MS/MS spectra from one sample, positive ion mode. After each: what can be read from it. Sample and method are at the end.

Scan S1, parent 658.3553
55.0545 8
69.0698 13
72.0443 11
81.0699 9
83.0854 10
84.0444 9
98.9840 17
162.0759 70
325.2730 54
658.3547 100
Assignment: Fragments with one fitting formula: 162.0759 C6H12NO4+, 84.0444 C4H6NO+, 83.0854 C6H11+, 81.0699 C6H9+, 72.0443 C3H6NO+, 69.0698 C5H9+, 55.0545 C4H7+. Candidate ion formulas, none certain: C34H53NNaO10+ 0.12. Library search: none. Retention time: 7.2 min.

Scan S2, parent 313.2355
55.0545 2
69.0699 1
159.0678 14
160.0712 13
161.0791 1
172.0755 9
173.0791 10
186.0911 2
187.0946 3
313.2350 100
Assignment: Ion C21H30NO+, likely [M+H]+ of C21H29NO; structure open. Class: Quinolines and derivatives. The selected precursor is its M+1 isotope peak. Retention time: 7.2 min.

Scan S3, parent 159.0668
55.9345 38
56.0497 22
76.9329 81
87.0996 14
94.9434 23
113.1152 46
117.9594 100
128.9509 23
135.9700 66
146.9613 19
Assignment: Likely inorganic or metal-containing ion. Retention time: 7.3 min.

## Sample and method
Sample origin: Pseudomonas aeruginosa
Instrument: Q Exactive
Material: culture
Health: cystic fibrosis clinical isolate
Strain: isolate VVP8
Medium: Lysogeny Broth (LB)
Extract: methanol
Study: P aeruginosa specialized metabolome
